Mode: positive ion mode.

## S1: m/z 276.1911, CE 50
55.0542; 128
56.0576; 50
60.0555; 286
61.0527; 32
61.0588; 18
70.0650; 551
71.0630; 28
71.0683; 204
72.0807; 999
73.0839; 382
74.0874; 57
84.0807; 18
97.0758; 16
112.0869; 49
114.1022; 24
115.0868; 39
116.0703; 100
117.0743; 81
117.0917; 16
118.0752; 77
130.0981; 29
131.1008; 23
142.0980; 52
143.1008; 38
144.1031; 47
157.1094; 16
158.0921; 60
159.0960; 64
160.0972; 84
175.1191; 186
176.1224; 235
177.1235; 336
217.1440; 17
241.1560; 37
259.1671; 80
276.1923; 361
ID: Low-mass fragments fit 158.0921 C6H12N3O2+, 116.0703 C5H10NO2+, 72.0807 C4H10N+, 70.0650 C4H8N+, 55.0542 C4H7+. Commonly read as 70.0650 (proline immonium), though other structures fit. No confident formula. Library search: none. The spectrum may be mixed. Elutes at 740 s.

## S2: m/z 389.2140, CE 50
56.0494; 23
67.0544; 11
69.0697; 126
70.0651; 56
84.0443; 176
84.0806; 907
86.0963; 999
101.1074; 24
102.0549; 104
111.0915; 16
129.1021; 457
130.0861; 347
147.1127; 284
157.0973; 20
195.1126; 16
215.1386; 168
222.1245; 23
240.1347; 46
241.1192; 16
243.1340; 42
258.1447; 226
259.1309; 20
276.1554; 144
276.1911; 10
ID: Ranked ion formulas (unconfirmed): C15H29N6O6+ 0.67. Top candidate: [M+H]+ of C15H28N6O6. If C15H29N6O6+: main product ions: 276.1554 C11H22N3O5+, 258.1447 C11H20N3O4+, 243.1340 C11H19N2O4+, 240.1347 C11H18N3O3+, 215.1386 C10H19N2O3+, 147.1127 C6H15N2O2+, 130.0861 C6H12NO2+, 129.1021 C6H13N2O+, 102.0549 C4H8NO2+, 86.0963 C5H12N+, 84.0806 C5H10N+, 84.0443 C4H6NO+, 70.0651 C4H8N+, 69.0697 C5H9+. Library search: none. The spectrum may be mixed. Elutes at 748 s.

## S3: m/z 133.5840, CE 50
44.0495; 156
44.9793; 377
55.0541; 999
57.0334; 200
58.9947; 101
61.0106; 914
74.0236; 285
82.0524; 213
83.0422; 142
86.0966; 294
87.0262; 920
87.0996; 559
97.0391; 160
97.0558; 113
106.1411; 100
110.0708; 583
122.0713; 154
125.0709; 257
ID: No confident formula. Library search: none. The spectrum may be mixed. Elutes at 747 s.

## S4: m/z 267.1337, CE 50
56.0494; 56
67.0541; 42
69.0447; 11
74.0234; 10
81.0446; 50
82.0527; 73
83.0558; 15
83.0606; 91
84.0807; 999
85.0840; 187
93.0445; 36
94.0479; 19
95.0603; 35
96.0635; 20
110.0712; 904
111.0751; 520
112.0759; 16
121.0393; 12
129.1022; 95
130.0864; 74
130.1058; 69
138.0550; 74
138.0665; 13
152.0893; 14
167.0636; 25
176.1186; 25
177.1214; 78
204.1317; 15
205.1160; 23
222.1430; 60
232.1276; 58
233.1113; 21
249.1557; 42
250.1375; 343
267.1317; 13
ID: Low-mass fragments fit 138.0550 C7H8NO2+, 130.0864 C6H12NO2+, 129.1022 C6H13N2O+, 110.0712 C5H8N3+, 84.0807 C5H10N+, 83.0606 C4H7N2+, 56.0494 C3H6N+. Commonly read as 110.0712 (histidine immonium), 84.0807 (lysine or pipecolate immonium), though other structures fit. No confident formula. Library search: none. The spectrum may be mixed. Elutes at 744 s.

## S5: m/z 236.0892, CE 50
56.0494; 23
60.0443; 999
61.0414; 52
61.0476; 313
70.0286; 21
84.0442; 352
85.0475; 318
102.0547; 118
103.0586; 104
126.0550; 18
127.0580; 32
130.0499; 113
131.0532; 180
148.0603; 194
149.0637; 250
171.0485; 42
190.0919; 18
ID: Low-mass fragments fit 148.0603 C5H10NO4+, 130.0499 C5H8NO3+, 102.0547 C4H8NO2+, 84.0442 C4H6NO+, 60.0443 C2H6NO+. Commonly read as 84.0442 (glutamate or glutamine fragment), though other structures fit. No confident formula. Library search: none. The spectrum may be mixed. Elutes at 739 s.

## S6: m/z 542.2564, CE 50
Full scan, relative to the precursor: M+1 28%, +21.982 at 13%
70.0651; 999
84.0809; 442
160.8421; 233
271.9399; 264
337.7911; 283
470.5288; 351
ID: Low-mass fragments fit 84.0809 C5H10N+, 70.0651 C4H8N+. Commonly read as 84.0809 (lysine or pipecolate immonium), 70.0651 (proline immonium), though other structures fit. No confident formula. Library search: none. Elutes at 746 s.

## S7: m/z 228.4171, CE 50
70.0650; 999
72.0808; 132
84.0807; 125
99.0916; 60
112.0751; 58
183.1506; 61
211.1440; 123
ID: No confident formula. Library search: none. Elutes at 737 s.

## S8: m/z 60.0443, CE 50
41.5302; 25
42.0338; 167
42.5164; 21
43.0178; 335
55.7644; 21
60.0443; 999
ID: Tentatively Acetamide, CC(N)=O or a related isomer (C2H5NO, [M+H]+). Likely class: Carboximidic acids and derivatives. Confidence 0.52. Elutes at 743 s.
Fragment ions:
60.0443 C2H6NO+ (precursor)
43.0178 C2H3O+
42.0338 C2H4N+
Possible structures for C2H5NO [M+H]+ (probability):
Acetamide, CC(N)=O 48%
other 52%

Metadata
MS platform: Thermo Orbitrap Exploris 240
Run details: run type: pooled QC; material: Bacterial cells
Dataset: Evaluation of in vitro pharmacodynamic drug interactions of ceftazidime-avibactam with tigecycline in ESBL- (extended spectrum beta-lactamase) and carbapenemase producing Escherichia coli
